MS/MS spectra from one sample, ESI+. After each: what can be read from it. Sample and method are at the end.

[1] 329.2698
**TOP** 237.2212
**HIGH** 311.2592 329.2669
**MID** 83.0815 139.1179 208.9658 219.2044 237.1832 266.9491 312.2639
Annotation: Ion formula C19H37O4+; adduct and structure open. Much of the strong signal is not assigned to this ion. Observed at 8.5 min.

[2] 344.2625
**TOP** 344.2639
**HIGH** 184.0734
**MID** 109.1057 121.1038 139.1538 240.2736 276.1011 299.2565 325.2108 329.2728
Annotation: Formula: undetermined. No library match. Observed at 8.5 min.

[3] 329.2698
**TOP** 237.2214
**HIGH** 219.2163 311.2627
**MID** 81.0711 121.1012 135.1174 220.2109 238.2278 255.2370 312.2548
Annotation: Ion formula C19H37O4+; adduct and structure open. This scan alone may not settle the call. Observed at 8.5 min.

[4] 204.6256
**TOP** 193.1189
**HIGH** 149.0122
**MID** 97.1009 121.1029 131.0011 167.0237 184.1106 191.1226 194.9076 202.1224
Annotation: Formula: undetermined. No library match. Observed at 8.5 min.

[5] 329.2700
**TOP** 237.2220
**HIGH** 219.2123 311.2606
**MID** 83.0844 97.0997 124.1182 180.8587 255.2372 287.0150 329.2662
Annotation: Tentative composition C19H37O4+. Observed at 8.5 min.

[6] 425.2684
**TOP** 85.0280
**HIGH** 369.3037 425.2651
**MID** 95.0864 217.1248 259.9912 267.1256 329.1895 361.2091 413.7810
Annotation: Tentative composition C25H38NaO4+. Another ion of the same compound would help confirm this. Observed at 8.6 min.

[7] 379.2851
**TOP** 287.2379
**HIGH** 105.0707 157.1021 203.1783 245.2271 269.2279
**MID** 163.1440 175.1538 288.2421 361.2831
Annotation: Small ions: 163.1440 C7H19N2O2+, 157.1021 C12H13+, 105.0707 C8H9+. Formula: undetermined. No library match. Observed at 8.7 min.

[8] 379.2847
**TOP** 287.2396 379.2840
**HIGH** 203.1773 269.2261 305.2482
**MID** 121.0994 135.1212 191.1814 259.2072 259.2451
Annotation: Ion formula C23H39O4+; adduct and structure open. This scan alone may not settle the call. Observed at 8.7 min.

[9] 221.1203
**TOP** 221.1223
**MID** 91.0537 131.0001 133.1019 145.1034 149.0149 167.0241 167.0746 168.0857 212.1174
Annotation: Formula: undetermined. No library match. Observed at 8.7 min.

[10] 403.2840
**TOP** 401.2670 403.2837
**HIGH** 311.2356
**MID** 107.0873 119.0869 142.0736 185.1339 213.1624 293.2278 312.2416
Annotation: Tentative composition C25H39O4+. Observed at 8.7 min.

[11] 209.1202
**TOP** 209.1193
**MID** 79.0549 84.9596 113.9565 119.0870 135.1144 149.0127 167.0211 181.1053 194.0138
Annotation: Formula: undetermined. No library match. Observed at 8.7 min.

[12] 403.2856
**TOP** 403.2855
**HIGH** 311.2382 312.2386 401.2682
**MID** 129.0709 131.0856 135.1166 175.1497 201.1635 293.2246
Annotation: Tentative composition C25H39O4+. Observed at 8.7 min.

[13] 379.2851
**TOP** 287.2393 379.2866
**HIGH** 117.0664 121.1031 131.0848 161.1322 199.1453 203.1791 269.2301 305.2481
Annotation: Ion formula C23H39O4+; adduct and structure open. Observed at 8.7 min.

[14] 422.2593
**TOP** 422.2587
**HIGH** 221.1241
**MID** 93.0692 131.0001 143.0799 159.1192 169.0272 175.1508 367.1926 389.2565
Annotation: Small ions: 93.0692 C7H9+. Formula: undetermined. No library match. Observed at 8.7 min.

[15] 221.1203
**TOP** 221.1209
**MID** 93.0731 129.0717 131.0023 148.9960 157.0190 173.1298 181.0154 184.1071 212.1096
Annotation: Formula: undetermined. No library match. Observed at 8.7 min.

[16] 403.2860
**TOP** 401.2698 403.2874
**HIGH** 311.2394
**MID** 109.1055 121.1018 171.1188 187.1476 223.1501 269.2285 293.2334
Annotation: Tentative composition C25H39O4+. Observed at 8.7 min.

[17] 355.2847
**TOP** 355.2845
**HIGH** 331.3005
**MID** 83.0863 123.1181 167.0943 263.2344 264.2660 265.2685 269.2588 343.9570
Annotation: Tentative composition C21H39O4+. Observed at 8.7 min.

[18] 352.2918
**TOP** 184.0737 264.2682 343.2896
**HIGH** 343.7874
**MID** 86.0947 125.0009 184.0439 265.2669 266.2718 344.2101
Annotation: Formula: undetermined. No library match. Observed at 8.8 min.

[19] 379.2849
**TOP** 287.2387 [C20H31O+] 379.2855 [precursor]
**HIGH** 269.2284
**MID** 121.1007 [C9H13+] 131.0829 171.1174 [C13H15+] 185.1340 189.1641 [C14H21+] 203.1807 [C15H23+] 288.2412
Annotation: C23H39O4+; most likely C23H38O4 as [M+H]+. No structure assigned. Observed at 8.8 min.

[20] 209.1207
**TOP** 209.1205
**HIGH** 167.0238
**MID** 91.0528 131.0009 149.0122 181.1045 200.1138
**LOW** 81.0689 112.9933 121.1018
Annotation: Formula: undetermined. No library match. Observed at 8.8 min.

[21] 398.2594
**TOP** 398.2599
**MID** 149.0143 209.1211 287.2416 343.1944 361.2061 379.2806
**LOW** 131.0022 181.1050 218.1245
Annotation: Formula: undetermined. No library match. Observed at 8.8 min.

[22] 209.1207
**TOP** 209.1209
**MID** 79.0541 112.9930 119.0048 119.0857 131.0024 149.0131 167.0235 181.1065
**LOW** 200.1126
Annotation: Formula: undetermined. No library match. Observed at 8.8 min.

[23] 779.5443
**TOP** 401.2665 [C23H38NaO4+]
**MID** 184.0730 398.2600 398.7607 402.2698 587.3999 587.9007
**LOW** 399.2616 403.2762 588.4000
Annotation: A weak lead: MG 20:4, C23H38O4, [2M+Na]+. Another ion of the same compound would help confirm this. Observed at 8.8 min.

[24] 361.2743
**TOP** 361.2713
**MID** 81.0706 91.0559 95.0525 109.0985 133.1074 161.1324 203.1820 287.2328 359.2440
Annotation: Small ions: 161.1324 C12H17+, 81.0706 C6H9+. Formula: undetermined. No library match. Observed at 8.8 min.

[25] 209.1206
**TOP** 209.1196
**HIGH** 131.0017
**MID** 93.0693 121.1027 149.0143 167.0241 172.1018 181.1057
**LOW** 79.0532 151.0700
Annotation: Formula: undetermined. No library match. Observed at 8.8 min.

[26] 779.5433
**TOP** 401.2664 [C23H38NaO4+]
**HIGH** 402.2726
**MID** 184.0743 [C9H12O4+•] 398.2574
**LOW** 343.1937 398.7615 403.2726 587.4054 587.8997 588.9123
Annotation: A weak lead: MG 20:4, C23H38O4, [2M+Na]+. Another ion of the same compound would help confirm this. Observed at 8.8 min.

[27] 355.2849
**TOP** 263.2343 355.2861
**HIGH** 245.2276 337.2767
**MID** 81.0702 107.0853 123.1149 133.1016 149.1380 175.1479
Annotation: Small ions: 133.1016 C10H13+, 107.0853 C8H11+, 81.0702 C6H9+. Formula: undetermined. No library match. Observed at 8.8 min.

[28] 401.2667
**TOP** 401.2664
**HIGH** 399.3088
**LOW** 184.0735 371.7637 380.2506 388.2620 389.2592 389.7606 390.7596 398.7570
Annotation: Ion formula C23H38NaO4+; adduct and structure open. Another ion of the same compound would help confirm this. Observed at 8.8 min.

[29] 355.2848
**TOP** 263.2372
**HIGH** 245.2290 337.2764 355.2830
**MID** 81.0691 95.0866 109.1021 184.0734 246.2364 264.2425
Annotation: Probably MG 18:2, C21H38O4, as [M+H]+. Observed at 8.8 min.

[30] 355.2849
**TOP** 263.2379 [C18H31O+] 355.2845 [precursor]
**HIGH** 245.2266 [C18H29+] 264.2419 337.2739 [C21H37O3+]
**MID** 133.1004 [C10H13+] 184.0743 331.3014 343.7886 344.3051
Annotation: C21H39O4+; most likely C21H38O4 as [M+H]+. No structure assigned. Observed at 8.9 min.

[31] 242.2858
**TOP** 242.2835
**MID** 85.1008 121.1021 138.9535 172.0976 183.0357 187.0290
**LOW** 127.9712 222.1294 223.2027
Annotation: Tentative composition C16H36N+. This scan alone may not settle the call. Observed at 9.0 min.

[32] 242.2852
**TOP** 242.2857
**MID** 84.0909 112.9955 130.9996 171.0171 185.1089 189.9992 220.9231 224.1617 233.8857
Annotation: Tentative composition C16H36N+. This scan alone may not settle the call. Observed at 9.0 min.

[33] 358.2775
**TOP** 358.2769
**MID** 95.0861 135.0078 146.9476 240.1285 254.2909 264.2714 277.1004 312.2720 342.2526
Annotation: Losses from the precursor: CH2O2 to 312.2720. Small ions: 95.0861 C7H11+. Formula: undetermined. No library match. Observed at 9.1 min.

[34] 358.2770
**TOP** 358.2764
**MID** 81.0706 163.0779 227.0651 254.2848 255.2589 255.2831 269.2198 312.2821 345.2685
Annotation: Small ions: 81.0706 C6H9+. Formula: undetermined. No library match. Observed at 9.1 min.

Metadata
Organism or sample type: Mus musculus
Mass spectrometer: maXis
Sample metadata: treatment: poly I:C, no Streptococcus; material: fetal intestine
Data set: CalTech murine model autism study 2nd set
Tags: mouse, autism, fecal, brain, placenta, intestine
